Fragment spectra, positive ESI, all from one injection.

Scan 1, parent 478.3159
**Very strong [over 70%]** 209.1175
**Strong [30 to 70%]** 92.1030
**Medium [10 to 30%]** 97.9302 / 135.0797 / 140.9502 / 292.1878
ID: Tentative composition C27H44NO6+. This scan alone may not settle the call. Estimated probability 0.69. Retention time: 0.8 min. Collision energy 30.
Peaks: 209.1175: C12H17O3+

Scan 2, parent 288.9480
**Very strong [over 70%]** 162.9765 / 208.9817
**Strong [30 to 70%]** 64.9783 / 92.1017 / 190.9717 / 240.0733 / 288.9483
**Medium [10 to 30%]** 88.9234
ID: The ion is C3H8NaO10P2+. This scan alone may not settle the call. Retention time: 0.8 min. Collision energy 30.

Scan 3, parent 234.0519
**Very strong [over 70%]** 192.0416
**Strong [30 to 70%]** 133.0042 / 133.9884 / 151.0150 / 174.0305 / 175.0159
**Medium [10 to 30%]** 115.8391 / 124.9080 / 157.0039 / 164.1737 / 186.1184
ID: Precursor loses C2H2O to 192.0416, C2H4O2 to 174.0305. Formula: undetermined. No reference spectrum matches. Retention time: 0.8 min. Collision energy 30.

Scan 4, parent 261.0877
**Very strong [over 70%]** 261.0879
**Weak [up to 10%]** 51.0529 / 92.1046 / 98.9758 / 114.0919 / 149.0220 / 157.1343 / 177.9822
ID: Tentatively 4-(2-Hydroxyethyl)-1-piperazineethanesulfonic acid, O=S(=O)(O)CCN1CCN(CCO)CC1 (C8H18N2O4S, [M+Na]+). Estimated probability 0.61. Retention time: 0.8 min. Collision energy 30.
Possible structures for C8H18N2O4S [M+Na]+ (probability): 4-(2-Hydroxyethyl)-1-piperazineethanesulfonic acid, O=S(=O)(O)CCN1CCN(CCO)CC1, p=0.61; something else, p=0.39
Peaks: 261.0879: C8H18N2NaO4S+ precursor; 157.1343: C8H17N2O+ (loss of HNaO3S); 114.0919: C6H12NO+ (loss of C2H6NNaO3S); 98.9758: H3O4S+ (loss of C8H15N2Na)

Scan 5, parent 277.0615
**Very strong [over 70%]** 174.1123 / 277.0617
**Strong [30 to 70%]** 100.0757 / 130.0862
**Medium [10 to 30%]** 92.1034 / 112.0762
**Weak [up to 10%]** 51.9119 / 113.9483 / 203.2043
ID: [M+K]+ of C8H18N2O4S, probably 4-(2-Hydroxyethyl)-1-piperazineethanesulfonic acid, O=S(=O)(O)CCN1CCN(CCO)CC1. This ion alone may not settle the call. Estimated probability 0.89. The spectrum may be mixed. Retention time: 0.8 min. Collision energy 30.
Peaks: 277.0617: C8H18KN2O4S+ precursor; 174.1123: C8H16NO3+ (loss of H2KNOS); 130.0862: C6H12NO2+ (loss of C2H6KNO2S); 112.0762: C6H10NO+ (loss of C2H8KNO3S); 100.0757: C5H10NO+ (loss of C3H8KNO3S)

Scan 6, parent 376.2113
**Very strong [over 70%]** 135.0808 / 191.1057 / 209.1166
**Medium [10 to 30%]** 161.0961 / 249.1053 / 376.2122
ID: The ion is C21H30NO5+. This scan alone may not settle the call. Retention time: 0.8 min. Collision energy 30.

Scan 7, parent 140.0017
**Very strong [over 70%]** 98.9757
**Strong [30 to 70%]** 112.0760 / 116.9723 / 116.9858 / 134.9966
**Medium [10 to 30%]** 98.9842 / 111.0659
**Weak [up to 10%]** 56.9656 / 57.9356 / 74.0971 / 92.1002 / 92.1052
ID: Reads as inorganic or metal-containing ion. This scan alone may not settle the call. Estimated probability 0.78. The spectrum may be mixed. Retention time: 0.9 min. Collision energy 30.

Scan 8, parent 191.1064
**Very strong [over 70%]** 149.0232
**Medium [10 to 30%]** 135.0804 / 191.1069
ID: The ion is C12H15O2+. This ion alone may not settle the call. Some main peaks are unassigned, so the spectrum may be mixed. The spectrum may be mixed. Retention time: 0.9 min. Collision energy 30.

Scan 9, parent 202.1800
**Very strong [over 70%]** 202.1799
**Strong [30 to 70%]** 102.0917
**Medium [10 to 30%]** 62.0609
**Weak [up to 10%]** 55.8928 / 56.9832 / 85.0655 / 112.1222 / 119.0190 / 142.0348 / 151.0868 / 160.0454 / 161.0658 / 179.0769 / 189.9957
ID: Tentatively 4-Hydroxy-1-(2-hydroxyethyl)-2,2,6,6-tetramethylpiperidine, CC1(C)CC(O)CC(C)(C)N1CCO (C11H23NO2, [M+H]+). This scan alone may not settle the call. Estimated probability 0.67. Retention time: 0.9 min. Collision energy 30.
Possible structures for C11H23NO2 [M+H]+ (probability): 4-Hydroxy-1-(2-hydroxyethyl)-2,2,6,6-tetramethylpiperidine, CC1(C)CC(O)CC(C)(C)N1CCO, p=0.67; something else, p=0.33
Peaks: 202.1799: C11H24NO2+ precursor; 102.0917: C5H12NO+ (loss of C6H12O); 85.0655: C5H9O+ (loss of C6H15NO); 62.0609: C2H8NO+ (loss of C9H16O)

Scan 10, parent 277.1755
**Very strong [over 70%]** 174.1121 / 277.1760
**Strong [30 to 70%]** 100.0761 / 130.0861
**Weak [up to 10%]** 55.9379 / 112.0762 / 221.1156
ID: Tentative composition C12H25N2O5+. Estimated probability 0.81. The spectrum may be mixed. Retention time: 0.9 min. Collision energy 30.
Peaks: 277.1760: C12H25N2O5+ precursor; 174.1121: C8H16NO3+ (loss of C4H9NO2); 130.0861: C6H12NO2+ (loss of C6H13NO3); 112.0762: C6H10NO+ (loss of C6H15NO4); 100.0761: C5H10NO+ (loss of C7H15NO4)

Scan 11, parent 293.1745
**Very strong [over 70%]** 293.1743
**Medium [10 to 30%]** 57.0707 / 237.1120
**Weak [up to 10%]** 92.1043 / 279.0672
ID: Tentative composition C17H25O4+. Estimated probability 0.83. Retention time: 0.9 min. Collision energy 30.
Possible structures for C17H24O4 [M+H]+ (probability): CC(C)CCC(=O)c1c(O)cc2c(c1O)CCC(C)(C)O2, p=0.13; CCC(C)C(=O)c1c(OC)cc2c(c1O)CCC(C)(C)O2, p=0.05; something else, p=0.82
Peaks: 293.1743: C17H25O4+ precursor; 237.1120: C13H17O4+ (loss of C4H8); 57.0707: C4H9+

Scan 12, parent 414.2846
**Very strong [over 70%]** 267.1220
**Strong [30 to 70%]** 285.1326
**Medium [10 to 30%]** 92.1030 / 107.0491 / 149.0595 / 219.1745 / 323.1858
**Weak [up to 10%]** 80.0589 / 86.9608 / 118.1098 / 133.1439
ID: Tentative composition C22H40NO6+. This ion alone may not settle the call. Some main peaks are unassigned, so the spectrum may be mixed. Retention time: 0.9 min. Collision energy 30.

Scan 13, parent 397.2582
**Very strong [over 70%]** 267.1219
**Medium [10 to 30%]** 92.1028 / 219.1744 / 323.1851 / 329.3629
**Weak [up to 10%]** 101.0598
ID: Ion C22H37O6+, likely [M+H]+ of C22H36O6; structure open. Retention time: 0.9 min. Collision energy 30.

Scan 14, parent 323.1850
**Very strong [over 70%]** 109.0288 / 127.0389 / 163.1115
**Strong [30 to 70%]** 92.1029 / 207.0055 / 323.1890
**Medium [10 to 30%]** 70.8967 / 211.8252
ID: Candidate ion formulas, none certain: C18H27O5+ (score 0.64, explains 56%). Top candidate: [M+H]+ of C18H26O5. Assuming C18H27O5+: main product ions: 163.1115 C11H15O+, 127.0389 C6H7O3+, 109.0288 C6H5O2+. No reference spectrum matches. The spectrum may be mixed. Retention time: 0.9 min. Collision energy 30.

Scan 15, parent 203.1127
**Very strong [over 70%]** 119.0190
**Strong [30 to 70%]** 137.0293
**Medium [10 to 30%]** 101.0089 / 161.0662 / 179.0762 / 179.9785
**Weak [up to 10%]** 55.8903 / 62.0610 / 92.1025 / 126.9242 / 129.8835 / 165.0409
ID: Reads as magnesium adduct ion (MgC8H19O4+). Estimated probability 0.80. The spectrum may be mixed. Retention time: 0.9 min. Collision energy 30.

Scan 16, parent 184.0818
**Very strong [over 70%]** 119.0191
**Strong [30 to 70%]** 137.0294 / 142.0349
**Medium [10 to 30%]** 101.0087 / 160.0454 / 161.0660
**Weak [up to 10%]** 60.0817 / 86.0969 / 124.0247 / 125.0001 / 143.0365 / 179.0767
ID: Reads as magnesium adduct ion (MgC7H14NO3+). Estimated probability 0.67. Retention time: 0.9 min. Collision energy 30.

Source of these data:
Species: Homo sapiens
Acquired on: Thermo Q Exactive Orbitrap
Method: lipidomics, positive mode
Extract: MeOH:MeCN:H2O (5:3:2)
Material: cultured CD34+-derived reticulocytes
Study: Complete absence of GLUT1 does not impair human terminal erythroid differentiation
